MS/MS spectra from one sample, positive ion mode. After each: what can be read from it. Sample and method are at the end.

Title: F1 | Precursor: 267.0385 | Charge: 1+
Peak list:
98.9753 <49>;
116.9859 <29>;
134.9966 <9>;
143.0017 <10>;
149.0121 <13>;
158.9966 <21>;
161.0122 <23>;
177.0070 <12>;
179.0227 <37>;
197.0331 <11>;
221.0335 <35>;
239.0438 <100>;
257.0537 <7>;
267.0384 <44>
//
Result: Likely metal adduct ion. (p = 0.75). Retention time: 0.2 min.

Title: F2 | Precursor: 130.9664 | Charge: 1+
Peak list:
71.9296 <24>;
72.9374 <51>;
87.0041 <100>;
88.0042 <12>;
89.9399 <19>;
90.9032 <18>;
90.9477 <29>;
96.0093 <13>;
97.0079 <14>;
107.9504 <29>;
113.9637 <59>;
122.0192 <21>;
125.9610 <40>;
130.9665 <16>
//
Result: Reads as iron adduct ion (FeC2H5NO2+). (p = 0.97). Retention time: 0.1 min.

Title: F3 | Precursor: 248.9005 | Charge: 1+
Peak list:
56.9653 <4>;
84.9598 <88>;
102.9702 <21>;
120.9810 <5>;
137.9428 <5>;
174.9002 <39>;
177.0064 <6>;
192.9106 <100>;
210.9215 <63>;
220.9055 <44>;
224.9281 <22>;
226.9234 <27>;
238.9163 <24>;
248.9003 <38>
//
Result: Likely inorganic or metal-containing ion. (p = 0.80). Retention time: 0.3 min.

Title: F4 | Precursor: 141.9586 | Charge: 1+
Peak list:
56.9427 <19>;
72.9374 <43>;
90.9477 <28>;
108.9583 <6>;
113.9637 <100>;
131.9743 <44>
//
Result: Likely inorganic or metal-containing ion. (p = 0.80). Retention time: 0.3 min.

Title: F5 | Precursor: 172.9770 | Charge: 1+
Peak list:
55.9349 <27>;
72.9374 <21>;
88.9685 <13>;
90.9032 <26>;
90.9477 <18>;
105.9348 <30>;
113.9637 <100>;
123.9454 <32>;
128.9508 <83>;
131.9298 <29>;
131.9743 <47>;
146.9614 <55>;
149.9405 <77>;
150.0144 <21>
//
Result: Likely inorganic or metal-containing ion. (p = 0.80). Retention time: 0.3 min.

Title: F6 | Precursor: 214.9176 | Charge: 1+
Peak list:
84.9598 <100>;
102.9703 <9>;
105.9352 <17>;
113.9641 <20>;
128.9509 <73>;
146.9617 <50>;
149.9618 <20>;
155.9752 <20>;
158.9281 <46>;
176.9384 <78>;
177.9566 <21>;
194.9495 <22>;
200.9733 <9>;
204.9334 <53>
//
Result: Likely inorganic or metal-containing ion. (p = 0.80). Retention time: 0.3 min.

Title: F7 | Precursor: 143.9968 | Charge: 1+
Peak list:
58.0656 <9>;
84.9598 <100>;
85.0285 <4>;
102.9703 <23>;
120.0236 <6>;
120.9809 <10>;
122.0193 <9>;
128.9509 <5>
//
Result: Likely inorganic or metal-containing ion. (p = 0.80). Retention time: 0.2 min.

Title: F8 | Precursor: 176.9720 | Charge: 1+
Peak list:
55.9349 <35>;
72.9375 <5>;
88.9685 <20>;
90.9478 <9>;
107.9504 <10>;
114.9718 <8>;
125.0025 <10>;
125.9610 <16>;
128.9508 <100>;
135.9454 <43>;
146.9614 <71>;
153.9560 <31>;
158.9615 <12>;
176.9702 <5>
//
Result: Likely inorganic or metal-containing ion. (p = 0.80). Retention time: 0.1 min.

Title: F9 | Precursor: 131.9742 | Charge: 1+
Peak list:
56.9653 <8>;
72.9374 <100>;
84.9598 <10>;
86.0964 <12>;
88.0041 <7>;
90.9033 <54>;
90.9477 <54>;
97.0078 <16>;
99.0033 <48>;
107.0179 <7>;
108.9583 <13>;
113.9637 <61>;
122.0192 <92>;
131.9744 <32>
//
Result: Likely inorganic or metal-containing ion. (p = 0.80). Retention time: 0.3 min.

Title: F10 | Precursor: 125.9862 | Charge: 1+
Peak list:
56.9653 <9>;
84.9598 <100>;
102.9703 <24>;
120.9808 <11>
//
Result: Reads as calcium adduct ion (CaC3H4NO2+). (p = 0.65). Retention time: 0.1 min.

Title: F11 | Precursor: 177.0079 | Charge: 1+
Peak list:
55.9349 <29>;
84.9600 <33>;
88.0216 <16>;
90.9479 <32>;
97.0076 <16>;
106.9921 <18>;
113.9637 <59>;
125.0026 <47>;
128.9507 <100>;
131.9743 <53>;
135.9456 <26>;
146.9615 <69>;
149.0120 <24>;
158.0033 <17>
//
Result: Likely inorganic or metal-containing ion. (p = 0.80). Retention time: 0.4 min.

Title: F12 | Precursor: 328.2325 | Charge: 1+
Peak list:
73.0287 <41> C3H5O2+;
89.0598 <100> C4H9O2+;
133.0860 <69> C6H13O3+;
167.9136 <8>;
177.1122 <31> C8H17O4+;
264.8729 <23>;
282.8841 <8>;
283.1743 <47>
//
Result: Tentatively CCOCCOCCOCCOCCOCCOCCO (C14H30O7, [M+NH4]+). Likely class: Organooxygen compounds. (p = 0.60). Retention time: 0.2 min.
Possible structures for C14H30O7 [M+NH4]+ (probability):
CCOCCOCCOCCOCCOCCOCCO 60%
other 40%

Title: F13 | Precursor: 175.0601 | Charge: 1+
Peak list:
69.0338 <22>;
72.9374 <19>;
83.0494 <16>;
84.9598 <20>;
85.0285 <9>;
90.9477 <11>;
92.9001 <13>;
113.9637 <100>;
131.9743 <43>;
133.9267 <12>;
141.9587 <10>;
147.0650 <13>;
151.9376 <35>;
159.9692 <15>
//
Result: Ion formula probably C7H11O5+. Much of the strong signal is not assigned to this ion. Retention time: 0.3 min.

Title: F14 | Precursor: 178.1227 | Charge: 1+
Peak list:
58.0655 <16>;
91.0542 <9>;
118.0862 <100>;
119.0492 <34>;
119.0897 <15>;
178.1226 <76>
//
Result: Ion formula C11H16NO+; adduct and structure open. Retention time: 0.3 min.

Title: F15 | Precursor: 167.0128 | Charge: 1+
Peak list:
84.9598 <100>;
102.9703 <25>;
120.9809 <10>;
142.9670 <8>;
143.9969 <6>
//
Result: Reads as calcium adduct ion (CaC5H7N2O2+). (p = 0.86). Retention time: 0.1 min.

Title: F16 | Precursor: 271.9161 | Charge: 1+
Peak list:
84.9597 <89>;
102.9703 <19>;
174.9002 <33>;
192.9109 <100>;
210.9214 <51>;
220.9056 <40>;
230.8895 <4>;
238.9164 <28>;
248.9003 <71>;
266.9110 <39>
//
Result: Likely inorganic or metal-containing ion. (p = 0.80). Retention time: 0.3 min.

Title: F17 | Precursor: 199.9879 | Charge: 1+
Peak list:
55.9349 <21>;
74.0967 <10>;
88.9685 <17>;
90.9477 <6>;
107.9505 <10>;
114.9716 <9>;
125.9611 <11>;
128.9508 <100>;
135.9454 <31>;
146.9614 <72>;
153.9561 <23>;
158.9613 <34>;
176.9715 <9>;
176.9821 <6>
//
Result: Likely inorganic or metal-containing ion. (p = 0.80). Retention time: 0.1 min.

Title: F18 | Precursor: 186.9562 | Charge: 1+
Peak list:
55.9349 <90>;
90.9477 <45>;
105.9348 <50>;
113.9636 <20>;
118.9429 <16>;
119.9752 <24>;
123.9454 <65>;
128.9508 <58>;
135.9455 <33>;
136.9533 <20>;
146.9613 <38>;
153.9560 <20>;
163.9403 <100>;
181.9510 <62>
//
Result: Likely inorganic or metal-containing ion. (p = 0.80). Retention time: 0.1 min.

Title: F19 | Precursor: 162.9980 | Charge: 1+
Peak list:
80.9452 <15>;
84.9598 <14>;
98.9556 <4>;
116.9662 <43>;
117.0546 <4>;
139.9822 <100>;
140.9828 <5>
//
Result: Likely inorganic or metal-containing ion. (p = 0.80). Retention time: 0.1 min.

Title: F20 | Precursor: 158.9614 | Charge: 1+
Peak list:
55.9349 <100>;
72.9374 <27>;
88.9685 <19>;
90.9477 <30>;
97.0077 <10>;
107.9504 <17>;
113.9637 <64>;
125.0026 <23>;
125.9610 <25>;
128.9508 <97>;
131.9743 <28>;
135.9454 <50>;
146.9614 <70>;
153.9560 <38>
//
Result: Likely inorganic or metal-containing ion. (p = 0.80). Retention time: 0.1 min.

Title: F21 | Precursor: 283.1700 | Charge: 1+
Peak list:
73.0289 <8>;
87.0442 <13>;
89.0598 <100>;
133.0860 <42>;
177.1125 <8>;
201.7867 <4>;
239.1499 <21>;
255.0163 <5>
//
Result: By mass alone: 133.0860 C6H13O3+, 89.0598 C4H9O2+, 87.0442 C4H7O2+, 73.0289 C3H5O2+. Commonly read as 133.0860 (polyethylene glycol unit), 89.0598 (polyethylene glycol unit), though other structures fit. No confident formula. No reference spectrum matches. Retention time: 0.1 min.

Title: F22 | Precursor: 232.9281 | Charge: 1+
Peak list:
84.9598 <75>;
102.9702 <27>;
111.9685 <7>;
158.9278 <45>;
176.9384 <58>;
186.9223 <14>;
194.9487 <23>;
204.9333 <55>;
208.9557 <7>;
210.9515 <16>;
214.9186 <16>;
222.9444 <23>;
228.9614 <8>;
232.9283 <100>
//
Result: Likely inorganic or metal-containing ion. (p = 0.80). Retention time: 0.3 min.

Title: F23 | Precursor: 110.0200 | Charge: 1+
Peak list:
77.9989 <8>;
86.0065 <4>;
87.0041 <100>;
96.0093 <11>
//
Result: Reads as magnesium adduct ion (MgC2H4N3O+). A better scan would help confirm this. (p = 0.90). Retention time: 0.1 min.

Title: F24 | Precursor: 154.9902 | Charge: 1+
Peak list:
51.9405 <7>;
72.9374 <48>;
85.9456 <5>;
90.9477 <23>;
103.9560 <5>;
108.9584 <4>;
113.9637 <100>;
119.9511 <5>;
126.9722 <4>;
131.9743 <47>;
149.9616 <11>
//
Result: Likely inorganic or metal-containing ion. (p = 0.80). Retention time: 0.1 min.

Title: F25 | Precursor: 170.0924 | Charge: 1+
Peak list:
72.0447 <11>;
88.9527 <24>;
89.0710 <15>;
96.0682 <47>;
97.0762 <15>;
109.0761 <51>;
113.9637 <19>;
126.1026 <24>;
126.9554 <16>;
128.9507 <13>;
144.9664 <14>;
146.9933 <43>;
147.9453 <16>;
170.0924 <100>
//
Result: Tentatively 3-methylhistidine, Cn1cncc1CC(N)C(=O)O (C7H11N3O2, [M+H]+). Retention time: 0.3 min.

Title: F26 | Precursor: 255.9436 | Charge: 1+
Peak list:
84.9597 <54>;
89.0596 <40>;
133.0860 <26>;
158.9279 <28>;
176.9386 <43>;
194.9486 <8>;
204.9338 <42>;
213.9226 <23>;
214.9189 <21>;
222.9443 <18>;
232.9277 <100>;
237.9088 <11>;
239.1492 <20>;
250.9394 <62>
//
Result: Likely inorganic or metal-containing ion. (p = 0.80). Retention time: 0.2 min.

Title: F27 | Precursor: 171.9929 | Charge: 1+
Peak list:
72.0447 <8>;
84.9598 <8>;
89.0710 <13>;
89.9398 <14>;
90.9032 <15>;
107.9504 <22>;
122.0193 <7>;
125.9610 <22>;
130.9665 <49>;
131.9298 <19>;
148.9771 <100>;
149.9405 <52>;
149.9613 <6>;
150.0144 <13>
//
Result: Likely inorganic or metal-containing ion. (p = 0.80). Retention time: 0.2 min.

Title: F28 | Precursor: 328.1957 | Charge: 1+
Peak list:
73.0286 <34> C3H5O2+;
89.0597 <100> C4H9O2+ (*CCOCCO);
108.8832 <4>;
133.0860 <61> C6H13O3+ (*CCOCCOCCO);
160.8836 <5>;
177.1123 <8> C8H17O4+ (*CCOCCOCCOCCO);
208.8831 <6>;
264.8726 <24>;
283.1749 <36> C12H27O7+
//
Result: [M+NH4]+ of C13H26O8, probably O=COCCOCCOCCOCCOCCOCCO. Likely class: Carboxylic acids and derivatives. (p = 0.73). Retention time: 0.1 min.
Possible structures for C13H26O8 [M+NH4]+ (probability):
O=COCCOCCOCCOCCOCCOCCO 73%
other 27%

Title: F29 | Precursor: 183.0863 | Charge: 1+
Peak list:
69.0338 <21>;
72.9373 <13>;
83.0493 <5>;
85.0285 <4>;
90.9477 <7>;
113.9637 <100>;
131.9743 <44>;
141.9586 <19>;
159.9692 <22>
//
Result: Ion formula C6H15O6+; adduct and structure open. Much of the strong signal is not assigned to this ion. Retention time: 0.0 min.

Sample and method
MS platform: Q Exactive
Run type: blank
Method: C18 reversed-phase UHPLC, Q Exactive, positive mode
Study: EMP 500 Metabolomics
